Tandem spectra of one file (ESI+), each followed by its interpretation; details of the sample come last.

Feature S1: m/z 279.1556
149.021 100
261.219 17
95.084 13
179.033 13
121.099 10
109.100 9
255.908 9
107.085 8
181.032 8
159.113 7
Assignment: Fragments with one fitting formula: 159.113 C7H15N2O2+, 107.085 C8H11+. RT = 1953 s

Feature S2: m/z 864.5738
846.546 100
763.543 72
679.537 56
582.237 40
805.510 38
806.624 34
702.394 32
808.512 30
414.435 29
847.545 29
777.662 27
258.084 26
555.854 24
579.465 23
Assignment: Neutral losses: NH3 to 847.545, C4H8 to 808.512. RT = 2945 s

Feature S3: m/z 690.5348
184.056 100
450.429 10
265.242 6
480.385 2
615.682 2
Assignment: Best ion formula, uncertain: C38H75NO7P+. The selected precursor is its M+2 isotope peak. RT = 3314 s

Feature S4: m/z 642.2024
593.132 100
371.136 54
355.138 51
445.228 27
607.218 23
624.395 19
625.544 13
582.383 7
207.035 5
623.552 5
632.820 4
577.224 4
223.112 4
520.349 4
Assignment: Best ion formula, uncertain: C28H36NO16+. This scan alone may not settle the call. RT = 2585 s

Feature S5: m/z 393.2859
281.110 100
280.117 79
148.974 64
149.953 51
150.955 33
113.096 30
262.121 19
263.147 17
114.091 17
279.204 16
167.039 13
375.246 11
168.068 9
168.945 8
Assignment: Fragments with one fitting formula: 114.091 C6H12NO+, 113.096 C7H13O+. RT = 1977 s

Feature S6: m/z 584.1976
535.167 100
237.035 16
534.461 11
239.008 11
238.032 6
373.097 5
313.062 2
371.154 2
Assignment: Best ion formula, uncertain: C26H34NO14+. This scan alone may not settle the call. Estimated probability 0.75. RT = 2888 s.
Fragment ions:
  373.097: C12H21O13+
  535.167: C25H29NO12+•

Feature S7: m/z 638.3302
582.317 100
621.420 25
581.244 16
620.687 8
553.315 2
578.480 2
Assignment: Candidate ion formulas, none certain: C29H53NO12P+ 0.10. RT = 2484 s

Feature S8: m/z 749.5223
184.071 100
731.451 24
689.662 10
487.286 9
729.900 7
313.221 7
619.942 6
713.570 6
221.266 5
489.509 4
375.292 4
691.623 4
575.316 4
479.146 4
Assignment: Best ion formula, uncertain: C42H74N2O7P+. RT = 2839 s

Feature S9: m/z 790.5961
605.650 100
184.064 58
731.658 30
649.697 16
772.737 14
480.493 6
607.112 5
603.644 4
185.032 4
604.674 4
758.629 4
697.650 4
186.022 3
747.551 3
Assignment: Best ion formula, uncertain: C43H85NO9P+. This scan alone may not settle the call. RT = 3151 s

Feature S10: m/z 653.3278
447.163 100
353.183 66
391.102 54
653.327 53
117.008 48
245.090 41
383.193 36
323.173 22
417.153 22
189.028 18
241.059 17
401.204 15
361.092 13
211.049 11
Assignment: Candidate ion formulas, none certain: C32H49N2O12+ 0.09. RT = 2195 s

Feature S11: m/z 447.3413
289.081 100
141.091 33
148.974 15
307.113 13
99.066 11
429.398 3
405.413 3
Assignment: Fragments with one fitting formula: 141.091 C8H13O2+, 99.066 C3H7N4+. RT = 2962 s

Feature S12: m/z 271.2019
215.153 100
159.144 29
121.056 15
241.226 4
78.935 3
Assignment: Candidate ion formulas, none certain: C14H27N2O3+ 0.13. RT = 2277 s

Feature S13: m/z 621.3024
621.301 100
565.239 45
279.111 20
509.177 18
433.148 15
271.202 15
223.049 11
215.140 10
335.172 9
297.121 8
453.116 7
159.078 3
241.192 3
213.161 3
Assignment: Candidate ion formulas, none certain: C31H45N2O11+ 0.09. Neutral losses: C4H8 to 565.239. RT = 2911 s

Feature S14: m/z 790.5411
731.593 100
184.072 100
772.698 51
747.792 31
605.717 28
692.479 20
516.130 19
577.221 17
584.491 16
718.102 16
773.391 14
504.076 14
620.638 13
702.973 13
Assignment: Best ion formula, uncertain: C45H77NO8P+. Some main peaks are unassigned, so the spectrum may be mixed. RT = 3095 s

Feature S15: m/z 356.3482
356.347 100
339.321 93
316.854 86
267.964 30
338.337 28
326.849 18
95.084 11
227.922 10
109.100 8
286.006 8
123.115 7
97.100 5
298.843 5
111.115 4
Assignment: Neutral losses: NH3 to 339.321, H2O to 338.337. RT = 2162 s

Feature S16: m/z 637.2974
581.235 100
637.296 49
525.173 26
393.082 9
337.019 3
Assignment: Candidate ion formulas, none certain: C31H45N2O12+ 0.19; C34H46NaO10+ 0.17. Neutral losses: C4H8 to 581.235. RT = 2421 s

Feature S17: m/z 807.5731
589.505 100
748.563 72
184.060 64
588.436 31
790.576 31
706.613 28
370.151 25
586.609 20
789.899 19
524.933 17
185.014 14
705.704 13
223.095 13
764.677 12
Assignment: Best ion formula, uncertain: C48H80NaO8+. Estimated probability 0.57. RT = 3004 s.
Fragment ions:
  223.095: C10H16NaO4+
  589.505: C34H69O7+
  790.576: C48H79NaO7+•

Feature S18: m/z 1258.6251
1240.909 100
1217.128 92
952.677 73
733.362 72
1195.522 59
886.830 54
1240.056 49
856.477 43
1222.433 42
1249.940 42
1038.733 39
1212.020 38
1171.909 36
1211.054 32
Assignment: Best ion formula, uncertain: C56H88N15O16S+. Some main peaks are unassigned, so the spectrum may be mixed. RT = 2358 s

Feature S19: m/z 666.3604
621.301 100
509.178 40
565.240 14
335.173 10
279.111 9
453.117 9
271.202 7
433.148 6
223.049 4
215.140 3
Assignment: Candidate ion formulas, none certain: C36H53NNaO9+ 0.17. Neutral losses: C2H7N to 621.301. RT = 2262 s

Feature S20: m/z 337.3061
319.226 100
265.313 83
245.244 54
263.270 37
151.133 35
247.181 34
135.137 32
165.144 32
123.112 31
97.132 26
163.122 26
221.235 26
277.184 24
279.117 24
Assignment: Not annotated. RT = 2392 s

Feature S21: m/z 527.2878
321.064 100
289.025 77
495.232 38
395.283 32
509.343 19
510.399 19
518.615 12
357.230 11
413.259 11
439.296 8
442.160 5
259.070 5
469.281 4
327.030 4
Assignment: Best ion formula, uncertain: C28H39N4O6+. This scan alone may not settle the call. RT = 2249 s

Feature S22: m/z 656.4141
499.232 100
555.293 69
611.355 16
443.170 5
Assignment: Candidate ion formulas, none certain: C31H63NO11P+ 0.40; C36H59NNaO8+ 0.09; C38H58NO8+ 0.08. Neutral losses: C2H7N to 611.355. RT = 2960 s

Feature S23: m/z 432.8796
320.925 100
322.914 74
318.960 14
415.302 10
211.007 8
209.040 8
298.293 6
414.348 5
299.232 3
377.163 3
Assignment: Likely inorganic or metal-containing ion. This scan alone may not settle the call. Estimated probability 0.75. RT = 2041 s

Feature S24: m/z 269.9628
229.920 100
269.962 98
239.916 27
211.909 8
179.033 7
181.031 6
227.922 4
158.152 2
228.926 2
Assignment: Likely inorganic or metal-containing ion. Estimated probability 0.80. RT = 1947 s

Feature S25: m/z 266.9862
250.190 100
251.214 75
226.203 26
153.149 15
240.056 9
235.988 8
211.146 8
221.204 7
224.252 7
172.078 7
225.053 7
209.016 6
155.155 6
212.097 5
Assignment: Likely inorganic or metal-containing ion. This scan alone may not settle the call. Estimated probability 0.78. RT = 2169 s

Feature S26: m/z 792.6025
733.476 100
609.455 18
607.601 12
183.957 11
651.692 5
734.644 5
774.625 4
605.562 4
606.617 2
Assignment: Best ion formula, uncertain: C43H85NO9P+. The selected precursor is its M+2 isotope peak. RT = 3158 s

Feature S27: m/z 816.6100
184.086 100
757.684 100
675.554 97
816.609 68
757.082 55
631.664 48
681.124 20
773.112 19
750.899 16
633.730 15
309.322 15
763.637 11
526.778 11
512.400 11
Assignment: Best ion formula, uncertain: C45H87NO9P+. This scan alone may not settle the call. RT = 3248 s

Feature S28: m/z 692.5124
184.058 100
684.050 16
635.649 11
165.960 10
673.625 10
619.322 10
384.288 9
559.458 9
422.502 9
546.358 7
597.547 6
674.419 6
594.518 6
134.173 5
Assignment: Candidate ion formulas, none certain: C37H74NO8S+ 0.30. RT = 2983 s

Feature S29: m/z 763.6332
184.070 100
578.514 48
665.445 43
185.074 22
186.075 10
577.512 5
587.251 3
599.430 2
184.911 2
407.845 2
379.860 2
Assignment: Best ion formula, uncertain: C42H88N2O7P+. RT = 3180 s

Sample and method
Sample origin: Homo sapiens
MS platform: LTQ Orbitrap Velos
Treatment: pandemic H1N1 influenza virus (Cal04)
Method: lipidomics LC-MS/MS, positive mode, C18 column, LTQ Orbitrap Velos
Strain: Calu-3
Time: 12 h
Material: cultured lung cells, lipid extract
Extract: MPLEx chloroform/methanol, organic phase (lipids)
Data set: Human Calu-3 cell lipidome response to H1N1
Keywords: omics, lipidomics, H7N9
MassIVE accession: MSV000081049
